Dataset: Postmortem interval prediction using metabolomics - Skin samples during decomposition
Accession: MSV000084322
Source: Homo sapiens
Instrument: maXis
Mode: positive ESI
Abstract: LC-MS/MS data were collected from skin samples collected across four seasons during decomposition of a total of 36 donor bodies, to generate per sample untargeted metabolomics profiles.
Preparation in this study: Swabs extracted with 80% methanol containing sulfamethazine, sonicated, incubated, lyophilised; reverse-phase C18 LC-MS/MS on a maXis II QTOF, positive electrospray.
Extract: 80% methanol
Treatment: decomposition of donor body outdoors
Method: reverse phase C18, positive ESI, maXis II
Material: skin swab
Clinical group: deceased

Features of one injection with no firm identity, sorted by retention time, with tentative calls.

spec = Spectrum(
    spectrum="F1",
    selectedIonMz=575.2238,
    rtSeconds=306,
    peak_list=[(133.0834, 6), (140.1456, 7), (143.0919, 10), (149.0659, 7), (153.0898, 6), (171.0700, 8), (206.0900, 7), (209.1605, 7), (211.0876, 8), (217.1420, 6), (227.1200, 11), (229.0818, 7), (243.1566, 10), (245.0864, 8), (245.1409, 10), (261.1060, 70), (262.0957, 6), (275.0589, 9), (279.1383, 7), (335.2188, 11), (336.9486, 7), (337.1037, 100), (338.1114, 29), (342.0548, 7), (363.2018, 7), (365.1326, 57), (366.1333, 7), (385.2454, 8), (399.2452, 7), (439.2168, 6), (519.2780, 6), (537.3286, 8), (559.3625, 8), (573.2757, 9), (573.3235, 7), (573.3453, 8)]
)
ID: Likely formula C31H36O9 ([M+Na]+, ion C31H36NaO9+). A better scan would help confirm this.
Annotated peaks: 365.1326 C20H22NaO5+; 245.1409 C12H21O5+; 245.0864 C7H17O9+; 229.0818 C12H14NaO3+; 217.1420 C11H21O4+

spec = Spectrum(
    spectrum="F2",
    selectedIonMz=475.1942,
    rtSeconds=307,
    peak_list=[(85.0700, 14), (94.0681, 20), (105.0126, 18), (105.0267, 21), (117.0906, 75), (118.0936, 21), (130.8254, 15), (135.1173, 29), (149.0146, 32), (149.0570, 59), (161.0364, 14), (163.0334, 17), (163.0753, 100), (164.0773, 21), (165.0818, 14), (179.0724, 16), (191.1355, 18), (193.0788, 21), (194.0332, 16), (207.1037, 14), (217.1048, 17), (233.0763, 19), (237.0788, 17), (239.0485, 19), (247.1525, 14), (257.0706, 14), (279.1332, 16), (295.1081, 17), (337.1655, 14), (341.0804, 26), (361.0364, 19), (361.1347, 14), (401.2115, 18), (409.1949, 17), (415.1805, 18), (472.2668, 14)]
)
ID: Best ion formula, uncertain: C25H31O9+. Another ion of the same compound would help confirm this. Some main peaks are unassigned, so the spectrum may be mixed.

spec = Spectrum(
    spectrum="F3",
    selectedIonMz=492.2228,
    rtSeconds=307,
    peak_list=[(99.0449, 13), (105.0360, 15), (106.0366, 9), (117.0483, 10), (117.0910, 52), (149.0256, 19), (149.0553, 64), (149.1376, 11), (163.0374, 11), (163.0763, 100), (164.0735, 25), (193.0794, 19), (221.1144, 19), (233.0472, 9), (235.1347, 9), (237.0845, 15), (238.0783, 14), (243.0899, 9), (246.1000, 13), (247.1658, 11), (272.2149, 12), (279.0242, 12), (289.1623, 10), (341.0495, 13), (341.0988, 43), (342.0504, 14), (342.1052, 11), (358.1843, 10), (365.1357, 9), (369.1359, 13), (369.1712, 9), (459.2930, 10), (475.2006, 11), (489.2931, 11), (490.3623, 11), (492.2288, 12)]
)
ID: Best ion formula, uncertain: C25H34NO9+. Another ion of the same compound would help confirm this.

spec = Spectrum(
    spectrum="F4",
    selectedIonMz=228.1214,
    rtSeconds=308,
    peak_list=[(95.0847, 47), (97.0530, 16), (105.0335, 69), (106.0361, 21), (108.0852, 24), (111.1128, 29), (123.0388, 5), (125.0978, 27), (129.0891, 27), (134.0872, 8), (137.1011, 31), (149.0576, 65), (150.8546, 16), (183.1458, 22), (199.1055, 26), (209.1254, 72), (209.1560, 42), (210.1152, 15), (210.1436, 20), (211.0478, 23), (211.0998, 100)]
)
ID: Ion formula C11H18NO4+; adduct and structure open. A better scan would help confirm this. Some main peaks are unassigned, so the spectrum may be mixed.

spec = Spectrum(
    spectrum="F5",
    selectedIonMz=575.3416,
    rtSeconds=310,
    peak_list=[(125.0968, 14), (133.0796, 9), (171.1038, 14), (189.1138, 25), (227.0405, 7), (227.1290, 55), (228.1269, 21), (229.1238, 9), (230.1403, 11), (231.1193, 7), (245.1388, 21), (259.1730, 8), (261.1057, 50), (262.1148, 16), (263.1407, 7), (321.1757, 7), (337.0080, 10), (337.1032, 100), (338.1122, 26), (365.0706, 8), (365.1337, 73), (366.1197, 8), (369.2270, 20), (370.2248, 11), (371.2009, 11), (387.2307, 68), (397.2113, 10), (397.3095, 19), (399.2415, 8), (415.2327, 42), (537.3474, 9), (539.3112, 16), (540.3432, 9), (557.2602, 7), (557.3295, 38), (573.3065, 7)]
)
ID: Best ion formula, uncertain: C29H51O11+. Some main peaks are unassigned, so the spectrum may be mixed.

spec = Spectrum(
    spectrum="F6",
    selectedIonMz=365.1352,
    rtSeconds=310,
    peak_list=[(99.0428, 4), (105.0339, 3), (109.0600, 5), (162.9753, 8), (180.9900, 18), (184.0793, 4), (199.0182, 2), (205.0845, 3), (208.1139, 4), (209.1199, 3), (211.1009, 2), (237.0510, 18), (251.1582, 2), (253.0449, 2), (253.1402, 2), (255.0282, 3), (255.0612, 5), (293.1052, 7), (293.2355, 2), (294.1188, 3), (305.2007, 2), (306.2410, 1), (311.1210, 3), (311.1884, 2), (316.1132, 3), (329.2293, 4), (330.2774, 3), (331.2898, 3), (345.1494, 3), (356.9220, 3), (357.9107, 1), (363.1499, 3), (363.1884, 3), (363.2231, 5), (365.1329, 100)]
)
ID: Best ion formula, uncertain: C20H22NaO5+.

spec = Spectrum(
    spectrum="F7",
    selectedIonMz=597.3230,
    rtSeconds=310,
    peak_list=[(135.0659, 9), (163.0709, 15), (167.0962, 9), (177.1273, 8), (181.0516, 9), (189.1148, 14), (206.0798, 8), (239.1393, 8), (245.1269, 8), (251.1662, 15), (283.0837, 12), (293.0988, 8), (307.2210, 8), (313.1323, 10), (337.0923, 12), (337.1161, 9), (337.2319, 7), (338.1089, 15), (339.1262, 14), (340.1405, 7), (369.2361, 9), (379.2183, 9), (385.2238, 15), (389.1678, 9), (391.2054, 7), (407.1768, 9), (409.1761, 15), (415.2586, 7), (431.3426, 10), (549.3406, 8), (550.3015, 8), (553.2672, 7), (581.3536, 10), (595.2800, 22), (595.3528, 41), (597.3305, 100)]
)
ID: Best ion formula, uncertain: C29H50NaO11+. Another ion of the same compound would help confirm this.

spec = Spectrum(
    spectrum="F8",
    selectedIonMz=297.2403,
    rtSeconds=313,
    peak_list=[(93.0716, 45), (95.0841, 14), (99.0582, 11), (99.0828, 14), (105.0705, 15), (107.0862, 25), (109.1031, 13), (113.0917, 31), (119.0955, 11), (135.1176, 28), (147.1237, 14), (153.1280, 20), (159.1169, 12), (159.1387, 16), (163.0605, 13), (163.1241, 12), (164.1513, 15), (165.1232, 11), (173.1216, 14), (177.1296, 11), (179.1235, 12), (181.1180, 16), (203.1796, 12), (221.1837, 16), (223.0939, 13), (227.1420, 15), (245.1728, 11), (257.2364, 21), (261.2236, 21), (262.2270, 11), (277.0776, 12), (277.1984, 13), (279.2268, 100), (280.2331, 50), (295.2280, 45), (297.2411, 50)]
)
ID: Best ion formula, uncertain: C18H33O3+.

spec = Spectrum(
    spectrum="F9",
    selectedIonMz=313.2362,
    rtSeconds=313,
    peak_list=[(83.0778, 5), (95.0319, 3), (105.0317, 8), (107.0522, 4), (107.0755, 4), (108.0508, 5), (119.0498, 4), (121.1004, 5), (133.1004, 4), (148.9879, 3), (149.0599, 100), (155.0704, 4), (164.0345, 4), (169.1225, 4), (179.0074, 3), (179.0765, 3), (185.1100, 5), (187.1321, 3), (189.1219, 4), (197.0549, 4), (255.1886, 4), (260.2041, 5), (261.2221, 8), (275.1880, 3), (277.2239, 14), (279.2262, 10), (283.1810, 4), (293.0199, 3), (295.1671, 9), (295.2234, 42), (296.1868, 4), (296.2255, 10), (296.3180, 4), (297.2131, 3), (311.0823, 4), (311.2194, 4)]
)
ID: Ion formula C18H33O4+; adduct and structure open. A better scan would help confirm this.
Annotated peaks: 149.0599 C9H9O2+; 133.1004 C10H13+; 121.1004 C9H13+

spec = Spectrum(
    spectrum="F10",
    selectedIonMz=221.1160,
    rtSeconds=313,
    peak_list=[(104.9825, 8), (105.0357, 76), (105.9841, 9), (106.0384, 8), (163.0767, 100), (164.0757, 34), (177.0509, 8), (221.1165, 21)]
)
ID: Ion formula C13H17O3+; adduct and structure open. A better scan would help confirm this.

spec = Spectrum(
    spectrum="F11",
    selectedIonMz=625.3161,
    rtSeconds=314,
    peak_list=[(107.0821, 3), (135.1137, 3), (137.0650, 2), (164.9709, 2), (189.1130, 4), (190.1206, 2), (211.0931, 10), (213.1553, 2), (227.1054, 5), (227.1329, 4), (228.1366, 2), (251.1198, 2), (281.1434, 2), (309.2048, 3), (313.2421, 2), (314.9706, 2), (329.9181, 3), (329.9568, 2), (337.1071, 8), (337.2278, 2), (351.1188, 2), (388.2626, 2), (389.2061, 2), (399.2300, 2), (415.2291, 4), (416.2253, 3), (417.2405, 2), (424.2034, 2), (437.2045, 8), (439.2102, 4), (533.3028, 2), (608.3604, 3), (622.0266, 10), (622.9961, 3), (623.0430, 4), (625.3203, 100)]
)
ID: Ion formula C30H50NaO12+; adduct and structure open. Another ion of the same compound would help confirm this.

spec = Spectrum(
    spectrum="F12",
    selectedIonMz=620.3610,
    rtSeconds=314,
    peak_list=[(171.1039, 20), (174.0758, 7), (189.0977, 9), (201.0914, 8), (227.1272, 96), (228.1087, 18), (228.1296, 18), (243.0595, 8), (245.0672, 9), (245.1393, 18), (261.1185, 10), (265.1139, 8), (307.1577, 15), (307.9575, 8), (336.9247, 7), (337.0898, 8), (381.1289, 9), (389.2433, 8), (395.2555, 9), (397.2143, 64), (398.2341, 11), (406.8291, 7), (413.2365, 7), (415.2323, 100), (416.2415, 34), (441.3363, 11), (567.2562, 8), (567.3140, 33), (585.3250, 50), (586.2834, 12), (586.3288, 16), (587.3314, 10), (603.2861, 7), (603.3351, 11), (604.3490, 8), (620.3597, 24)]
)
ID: Best ion formula, uncertain: C30H54NO12+.
Annotated peaks: 620.3597 precursor; 603.3351 C30H51O12+; 585.3250 C30H49O11+; 567.3140 C30H47O10+; 441.3363 C29H45O3+; 415.2323 C21H35O8+; 413.2365 C18H37O10+; 245.1393 C12H21O5+; 245.0672 C10H13O7+; 228.1087 C7H18NO7+; 227.1272 C12H19O4+; 201.0914 C13H13O2+; 174.0758 C7H12NO4+

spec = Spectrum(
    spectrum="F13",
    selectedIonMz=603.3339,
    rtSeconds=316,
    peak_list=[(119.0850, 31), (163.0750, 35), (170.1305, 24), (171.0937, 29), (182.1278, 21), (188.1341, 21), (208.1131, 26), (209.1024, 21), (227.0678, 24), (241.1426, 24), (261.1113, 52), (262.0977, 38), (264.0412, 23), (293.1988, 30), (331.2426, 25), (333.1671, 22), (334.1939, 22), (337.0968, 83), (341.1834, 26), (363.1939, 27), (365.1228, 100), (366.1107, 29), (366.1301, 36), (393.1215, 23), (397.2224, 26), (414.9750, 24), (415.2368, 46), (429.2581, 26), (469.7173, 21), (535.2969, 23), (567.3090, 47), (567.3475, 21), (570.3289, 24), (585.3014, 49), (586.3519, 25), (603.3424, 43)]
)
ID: Ion formula C30H51O12+; adduct and structure open. A better scan would help confirm this. Some main peaks are unassigned, so the spectrum may be mixed.

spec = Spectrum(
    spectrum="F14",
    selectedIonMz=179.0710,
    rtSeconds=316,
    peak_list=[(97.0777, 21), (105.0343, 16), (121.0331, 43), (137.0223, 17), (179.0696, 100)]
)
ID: Best ion formula, uncertain: C10H11O3+. A better scan would help confirm this.

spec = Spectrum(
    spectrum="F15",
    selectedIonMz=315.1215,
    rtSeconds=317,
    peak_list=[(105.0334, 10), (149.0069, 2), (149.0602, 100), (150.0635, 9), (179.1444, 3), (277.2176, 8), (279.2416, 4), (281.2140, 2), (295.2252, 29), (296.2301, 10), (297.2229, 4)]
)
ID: Likely formula C18H18O5 ([M+H]+, ion C18H19O5+). A better scan would help confirm this.
Possible structures for C18H18O5 [M+H]+ (probability): Diethylene glycol dibenzoate, O=C(OCCOCCOC(=O)c1ccccc1)c1ccccc1, p=23%; none of these, p=77%
Annotated peaks: 149.0602 C9H9O2+; 105.0334 C7H5O+
